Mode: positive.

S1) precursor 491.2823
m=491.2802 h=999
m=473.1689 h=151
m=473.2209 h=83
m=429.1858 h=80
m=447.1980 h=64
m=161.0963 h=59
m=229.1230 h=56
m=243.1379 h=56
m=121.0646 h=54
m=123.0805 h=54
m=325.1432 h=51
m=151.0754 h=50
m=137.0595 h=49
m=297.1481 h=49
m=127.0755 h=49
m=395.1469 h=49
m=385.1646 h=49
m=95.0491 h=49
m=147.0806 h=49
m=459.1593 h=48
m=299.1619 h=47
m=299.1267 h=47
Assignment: Ion formula probably C22H44NaO10+. Another ion of the same compound would help confirm this. tR 5.6 min.

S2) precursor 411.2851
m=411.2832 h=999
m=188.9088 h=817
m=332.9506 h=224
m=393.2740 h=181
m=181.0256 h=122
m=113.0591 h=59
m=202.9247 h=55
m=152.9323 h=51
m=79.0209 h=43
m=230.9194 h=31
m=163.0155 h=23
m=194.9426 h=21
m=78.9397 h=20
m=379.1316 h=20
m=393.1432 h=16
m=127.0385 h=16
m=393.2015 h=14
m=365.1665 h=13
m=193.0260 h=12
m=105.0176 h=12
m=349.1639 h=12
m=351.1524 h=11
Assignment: Ion formula probably C22H39N2O5+. This scan alone may not settle the call. tR 5.7 min.

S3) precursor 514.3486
m=355.2578 h=999 <C19H35N2O4+ (*CCCCCC(=O)NCCCCCC(=O)NCCCCCC(=O)OC)>
m=114.0908 h=425 <C6H12NO+>
m=242.1743 h=370 <C13H24NO3+ (*CCCCCC(=O)NCCCCCC(=O)OC)>
m=259.2008 h=182 <C13H27N2O3+ (*NCCCCCC(=O)NCCCCCC(=O)OC)>
m=372.2843 h=126 <C19H38N3O4+ (*NCCCCCC(=O)NCCCCCC(=O)NCCCCCC(=O)OC)>
m=354.2737 h=125 <C19H36N3O3+ (loss of C7H12O4)>
m=514.3531 h=80
m=341.2422 h=76 <C18H33N2O4+ (loss of C8H15NO3)>
m=228.1585 h=72 <C12H22NO3+>
m=356.2615 h=67
m=482.3209 h=67 <C25H44N3O6+ (loss of CH4O)>
m=241.1900 h=63 <C13H25N2O2+>
m=129.0904 h=51 <C7H13O2+ (*CCCCCC(=O)OC)>
m=209.1644 h=47 <C12H21N2O+>
m=223.1438 h=32
m=210.1478 h=29
m=146.1170 h=26
m=369.2369 h=25
m=227.1751 h=24
m=243.1769 h=24
m=256.1538 h=19
m=336.2289 h=15
Assignment: [M+H]+ of C26H47N3O7, probably COC(=O)CCCCCNC(=O)CCCCCNC(=O)CCCCCNC(=O)CCCCC(=O)OC. Likely class: Fatty Acyls. tR 5.8 min.
Candidates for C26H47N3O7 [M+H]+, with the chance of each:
  COC(=O)CCCCCNC(=O)CCCCCNC(=O)CCCCCNC(=O)CCCCC(=O)OC, p=0.74
  none of these, p=0.26

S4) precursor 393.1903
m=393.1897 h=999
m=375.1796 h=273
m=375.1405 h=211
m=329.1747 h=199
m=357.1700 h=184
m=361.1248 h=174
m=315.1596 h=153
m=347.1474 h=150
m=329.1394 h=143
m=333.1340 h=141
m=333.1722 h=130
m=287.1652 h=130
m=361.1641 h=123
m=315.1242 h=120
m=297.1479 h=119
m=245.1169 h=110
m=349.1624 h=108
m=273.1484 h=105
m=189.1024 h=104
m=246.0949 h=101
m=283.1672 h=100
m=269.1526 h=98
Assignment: Ion C21H29O7+, likely [M+H]+ of C21H28O7; structure open. tR 5.8 min.

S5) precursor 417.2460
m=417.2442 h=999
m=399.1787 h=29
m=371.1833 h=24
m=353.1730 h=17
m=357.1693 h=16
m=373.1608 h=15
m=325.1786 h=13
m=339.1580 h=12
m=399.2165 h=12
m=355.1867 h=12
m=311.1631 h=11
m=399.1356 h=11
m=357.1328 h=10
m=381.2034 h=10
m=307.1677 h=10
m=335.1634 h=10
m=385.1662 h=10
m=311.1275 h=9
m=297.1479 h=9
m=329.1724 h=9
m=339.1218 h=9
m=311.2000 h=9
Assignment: Ion formula C19H38NaO8+; adduct and structure open. Another ion of the same compound would help confirm this. tR 6.0 min.

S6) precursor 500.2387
m=173.0915 h=999 <C7H13N2O3+>
m=482.2270 h=545 <C26H32N3O6+ (loss of H2O)>
m=234.1116 h=427 <C13H16NO3+>
m=500.2408 h=288 <C26H34N3O7+ precursor>
m=129.0652 h=74 <C5H9N2O2+>
m=267.1328 h=50 <C13H19N2O4+>
m=155.0805 h=29
Assignment: Ion formula probably C26H34N3O7+. tR 6.0 min.

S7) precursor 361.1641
m=361.1633 h=999 <C20H25O6+ precursor>
m=343.1532 h=144 <C20H23O5+ (loss of H2O)>
m=315.1585 h=114 <C19H23O4+ (loss of CH2O2)>
m=301.1441 h=86
m=343.1901 h=74
m=297.1478 h=70 <C19H21O3+ (loss of CH2O2 + H2O)>
m=255.1372 h=52 <C17H19O2+ (loss of C3H6O4)>
m=269.1521 h=46 <C18H21O2+ (loss of C2H4O4)>
m=283.1324 h=44 <C18H19O3+ (loss of C2H6O3)>
m=287.1632 h=44 <C18H23O3+ (loss of C2H2O3)>
m=317.1736 h=44 <C19H25O4+ (loss of CO2)>
m=329.1393 h=44
m=161.0952 h=40 <C11H13O+>
m=301.1070 h=37 <C17H17O5+ (loss of C3H8O)>
m=299.1625 h=37 <C19H23O3+ (loss of CH2O3)>
m=297.1848 h=35
m=325.1439 h=33
m=241.1210 h=33 <C16H17O2+ (loss of C4H8O4)>
m=287.1224 h=31
m=279.1367 h=31 <C19H19O2+ (loss of CH6O4)>
m=273.1465 h=31
m=315.1938 h=31
Assignment: Ion C20H25O6+, likely [M+H]+ of C20H24O6; structure open. tR 6.1 min.

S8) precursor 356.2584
m=356.2571 h=999 <C23H34NO2+ precursor>
m=327.2308 h=156 <C22H31O2+ (loss of CH3N)>
m=338.2460 h=26 <C23H32NO+ (loss of H2O)>
m=148.1114 h=25 <C10H14N+>
m=145.1006 h=19 <C11H13+>
m=325.2160 h=15 <C22H29O2+ (loss of CH5N)>
m=324.1415 h=14
m=338.1437 h=14
m=219.1380 h=13 <C14H19O2+ (loss of C9H15N)>
m=339.2314 h=13 <C23H31O2+ (loss of NH3)>
m=338.1810 h=13
m=310.1851 h=12
m=185.1323 h=10 <C14H17+ (loss of C9H17NO2)>
m=119.0854 h=10 <C9H11+>
m=227.1437 h=10
m=313.2166 h=10
m=309.2235 h=10
m=225.1636 h=10 <C17H21+ (loss of C6H13NO2)>
m=197.1326 h=9 <C15H17+ (loss of C8H17NO2)>
m=171.1174 h=8
m=296.0948 h=7
m=321.1710 h=7
Assignment: Ion C23H34NO2+, likely [M+H]+ of C23H33NO2; structure open. tR 6.1 min.

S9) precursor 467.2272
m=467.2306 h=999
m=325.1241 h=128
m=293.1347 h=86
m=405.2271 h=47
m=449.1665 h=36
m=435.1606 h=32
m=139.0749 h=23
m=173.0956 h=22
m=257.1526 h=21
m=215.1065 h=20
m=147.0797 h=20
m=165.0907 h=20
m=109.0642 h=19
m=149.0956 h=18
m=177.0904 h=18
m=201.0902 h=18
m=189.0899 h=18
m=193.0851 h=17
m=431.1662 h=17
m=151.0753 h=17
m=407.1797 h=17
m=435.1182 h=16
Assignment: Low-mass fragments fit 165.0907 C10H13O2+, 151.0753 C9H11O2+, 149.0956 C10H13O+, 139.0749 C8H11O2+, 109.0642 C7H9O+. tR 6.2 min.

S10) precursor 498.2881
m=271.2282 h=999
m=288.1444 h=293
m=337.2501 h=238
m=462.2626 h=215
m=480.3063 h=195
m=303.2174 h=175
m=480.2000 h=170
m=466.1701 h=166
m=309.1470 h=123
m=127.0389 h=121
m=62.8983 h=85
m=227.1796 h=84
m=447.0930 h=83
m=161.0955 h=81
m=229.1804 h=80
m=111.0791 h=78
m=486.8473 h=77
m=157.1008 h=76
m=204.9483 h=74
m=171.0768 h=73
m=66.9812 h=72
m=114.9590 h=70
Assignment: Tentatively Taurocholic acid, CC(CCC(=O)NCCS(=O)(=O)O)C1CCC2C3C(O)CC4CC(O)CCC4(C)C3CC(O)C12C or a related isomer (C26H45NO7S, [M+H-H2O]+). tR 6.2 min.

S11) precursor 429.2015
m=234.1117 h=999 <C13H16NO3+ (loss of C10H13NO3)>
m=102.0544 h=240 <C4H8NO2+>
m=135.0799 h=180 <C9H11O+>
m=401.2056 h=125 <C22H29N2O5+ (loss of CO)>
m=173.0955 h=110 <C12H13O+>
m=411.1873 h=59
m=161.0954 h=29
m=218.1166 h=26
m=236.1269 h=16
m=147.0800 h=11
m=100.0389 h=11
Assignment: Ion C23H29N2O6+, likely [M+H]+ of C23H28N2O6; structure open. tR 6.3 min.
Candidates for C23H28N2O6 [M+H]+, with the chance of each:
  CC(C)(c1ccc(OCC(O)CNC=O)cc1)c1ccc(OCC2CNC(=O)O2)cc1 (in silico), p=0.15
  none of these, p=0.85

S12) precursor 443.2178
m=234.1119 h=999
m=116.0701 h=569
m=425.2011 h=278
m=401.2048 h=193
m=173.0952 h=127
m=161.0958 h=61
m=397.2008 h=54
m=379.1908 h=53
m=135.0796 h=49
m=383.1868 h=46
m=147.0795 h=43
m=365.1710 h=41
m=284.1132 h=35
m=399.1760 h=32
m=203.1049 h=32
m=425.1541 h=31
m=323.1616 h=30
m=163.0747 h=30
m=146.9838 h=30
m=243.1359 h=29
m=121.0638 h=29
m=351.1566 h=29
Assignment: Mass differences fit C2H2O to 401.2048. Low-mass fragments fit 116.0701 C5H10NO2+. tR 6.4 min.

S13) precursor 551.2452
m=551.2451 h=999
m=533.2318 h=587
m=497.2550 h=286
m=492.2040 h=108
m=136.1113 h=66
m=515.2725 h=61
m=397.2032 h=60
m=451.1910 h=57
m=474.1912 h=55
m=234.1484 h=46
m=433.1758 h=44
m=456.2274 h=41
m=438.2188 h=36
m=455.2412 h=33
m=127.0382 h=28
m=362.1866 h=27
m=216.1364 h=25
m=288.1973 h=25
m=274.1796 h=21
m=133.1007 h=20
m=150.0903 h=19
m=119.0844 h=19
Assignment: Mass differences fit H2O to 533.2318. Low-mass fragments fit 136.1113 C9H14N+. tR 6.4 min.

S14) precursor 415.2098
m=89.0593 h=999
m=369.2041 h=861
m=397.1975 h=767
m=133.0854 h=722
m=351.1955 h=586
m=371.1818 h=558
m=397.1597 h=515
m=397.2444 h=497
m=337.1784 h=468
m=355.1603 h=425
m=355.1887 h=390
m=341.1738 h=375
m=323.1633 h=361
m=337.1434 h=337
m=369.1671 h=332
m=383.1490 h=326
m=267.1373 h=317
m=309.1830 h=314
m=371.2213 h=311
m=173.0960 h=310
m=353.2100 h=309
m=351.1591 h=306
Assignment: Mass differences fit H2O to 397.1975, CH2O2 to 369.2041, C2H6O to 369.1671. Low-mass fragments fit 133.0854 C6H13O3+, 89.0593 C4H9O2+. Commonly read as 133.0854 (polyethylene glycol unit), 89.0593 (polyethylene glycol unit), though other structures fit. tR 6.5 min.

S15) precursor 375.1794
m=375.1771 h=999 <C21H27O6+ precursor>
m=357.1685 h=99 <C21H25O5+ (loss of H2O)>
m=329.1736 h=74 <C20H25O4+ (loss of CH2O2)>
m=357.2050 h=60
m=315.1584 h=51 <C19H23O4+ (loss of C2H4O2)>
m=343.1532 h=50 <C20H23O5+ (loss of CH4O)>
m=269.1535 h=45 <C18H21O2+ (loss of C3H6O4)>
m=311.1631 h=45 <C20H23O3+ (loss of CH2O2 + H2O)>
m=297.1477 h=45 <C19H21O3+ (loss of C2H6O3)>
m=311.1938 h=38
m=301.1436 h=38
m=283.1686 h=35 <C19H23O2+ (loss of C2H4O4)>
m=315.1239 h=35
m=339.1942 h=35
m=339.1567 h=34 <C21H23O4+ (loss of 2 H2O)>
m=283.1317 h=33 <C18H19O3+ (loss of C3H8O3)>
m=213.1266 h=31 <C15H17O+ (loss of C6H10O5)>
m=325.1383 h=31
m=343.1170 h=27
m=329.2089 h=27
m=255.1379 h=27 <C17H19O2+ (loss of C4H8O4)>
m=227.1056 h=27 <C15H15O2+ (loss of C6H12O4)>
Assignment: Ion C21H27O6+, likely [M+H]+ of C21H26O6; structure open. tR 6.6 min.

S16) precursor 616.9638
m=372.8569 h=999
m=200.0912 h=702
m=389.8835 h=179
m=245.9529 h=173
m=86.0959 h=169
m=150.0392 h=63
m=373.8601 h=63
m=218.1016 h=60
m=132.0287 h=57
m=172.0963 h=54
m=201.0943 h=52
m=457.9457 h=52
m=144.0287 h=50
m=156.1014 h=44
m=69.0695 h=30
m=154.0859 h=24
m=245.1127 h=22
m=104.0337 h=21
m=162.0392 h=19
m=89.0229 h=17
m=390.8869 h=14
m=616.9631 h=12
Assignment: Low-mass fragments fit 172.0963 C8H14NO3+, 144.0287 C5H6NO4+, 86.0959 C5H12N+. Commonly read as 86.0959 (leucine or isoleucine immonium), though other structures fit. tR 6.7 min.

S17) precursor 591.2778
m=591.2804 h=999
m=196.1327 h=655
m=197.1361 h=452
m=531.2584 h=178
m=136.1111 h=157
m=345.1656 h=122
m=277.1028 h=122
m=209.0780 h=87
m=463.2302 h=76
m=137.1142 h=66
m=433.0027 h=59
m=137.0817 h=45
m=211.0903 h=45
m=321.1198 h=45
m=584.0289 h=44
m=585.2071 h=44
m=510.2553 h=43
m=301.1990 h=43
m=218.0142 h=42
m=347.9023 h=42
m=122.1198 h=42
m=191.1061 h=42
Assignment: Low-mass fragments fit 137.0817 C6H9N4+, 136.1111 C9H14N+. tR 6.8 min.

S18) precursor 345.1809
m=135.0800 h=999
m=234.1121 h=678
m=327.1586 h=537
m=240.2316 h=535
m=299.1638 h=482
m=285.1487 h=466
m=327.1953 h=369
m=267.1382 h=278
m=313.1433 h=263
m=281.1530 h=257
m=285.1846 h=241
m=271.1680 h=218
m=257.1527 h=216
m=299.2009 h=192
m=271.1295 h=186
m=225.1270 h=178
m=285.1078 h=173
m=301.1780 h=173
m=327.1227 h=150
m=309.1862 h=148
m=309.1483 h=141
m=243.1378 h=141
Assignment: Ion formula probably C19H25N2O4+. tR 7.0 min.

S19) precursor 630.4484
m=630.4458 h=999 <C36H60N3O6+ precursor>
m=612.4360 h=733 <C36H58N3O5+ (loss of H2O)>
m=594.4247 h=310 <C36H56N3O4+ (loss of 2 H2O)>
m=502.2670 h=177
m=276.1954 h=136 <C17H26NO2+>
m=168.1385 h=132 <C10H18NO+>
m=258.1872 h=120
m=304.1893 h=113 <C18H26NO3+>
m=98.0967 h=110 <C6H12N+>
m=319.1292 h=96
m=189.1273 h=92 <C13H17O+>
m=149.9956 h=71
m=124.1119 h=66 <C8H14N+>
m=612.3566 h=65
m=146.8389 h=64
m=523.1313 h=61
m=515.8940 h=61
m=61.8930 h=61
m=432.9578 h=60
m=89.1193 h=57
m=211.1263 h=56
m=191.1311 h=55
Assignment: Ion formula probably C36H60N3O6+. tR 7.5 min.

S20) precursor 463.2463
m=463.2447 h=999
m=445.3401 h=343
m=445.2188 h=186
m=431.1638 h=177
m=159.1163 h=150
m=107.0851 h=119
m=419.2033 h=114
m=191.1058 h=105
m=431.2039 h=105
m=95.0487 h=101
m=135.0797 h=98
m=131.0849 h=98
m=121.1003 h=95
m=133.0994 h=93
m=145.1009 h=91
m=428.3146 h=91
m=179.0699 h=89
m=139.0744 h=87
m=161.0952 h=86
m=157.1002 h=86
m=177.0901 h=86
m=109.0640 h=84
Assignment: Low-mass fragments fit 159.1163 C12H15+, 157.1002 C12H13+, 145.1009 C11H13+, 135.0797 C9H11O+, 131.0849 C10H11+, 121.1003 C9H13+, 109.0640 C7H9O+, 107.0851 C8H11+, 95.0487 C6H7O+. tR 7.5 min.

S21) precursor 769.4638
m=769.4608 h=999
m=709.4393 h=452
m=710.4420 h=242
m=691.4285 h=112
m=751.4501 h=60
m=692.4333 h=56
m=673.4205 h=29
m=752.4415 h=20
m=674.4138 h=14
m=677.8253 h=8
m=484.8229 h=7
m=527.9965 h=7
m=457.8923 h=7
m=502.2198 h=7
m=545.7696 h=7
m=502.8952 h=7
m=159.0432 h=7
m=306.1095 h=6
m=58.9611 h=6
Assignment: Mass differences fit H2O to 751.4501, C2H4O2 to 709.4393. tR 7.6 min.

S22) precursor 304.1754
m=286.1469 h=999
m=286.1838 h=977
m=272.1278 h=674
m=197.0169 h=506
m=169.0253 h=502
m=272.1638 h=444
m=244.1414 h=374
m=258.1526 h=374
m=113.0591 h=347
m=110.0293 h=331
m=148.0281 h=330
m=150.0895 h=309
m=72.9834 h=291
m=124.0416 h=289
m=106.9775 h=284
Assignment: Ion formula C14H26NO6+; adduct and structure open. This scan alone may not settle the call. tR 7.6 min.

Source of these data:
Source given for the study: environmental samples
MS platform: LTQ Orbitrap Elite
Extract: PPL solid-phase extraction
Latitude and longitude as deposited: 32.87 N, 117.26 W
Setting: pier ocean water
Material: seawater or river water
Method: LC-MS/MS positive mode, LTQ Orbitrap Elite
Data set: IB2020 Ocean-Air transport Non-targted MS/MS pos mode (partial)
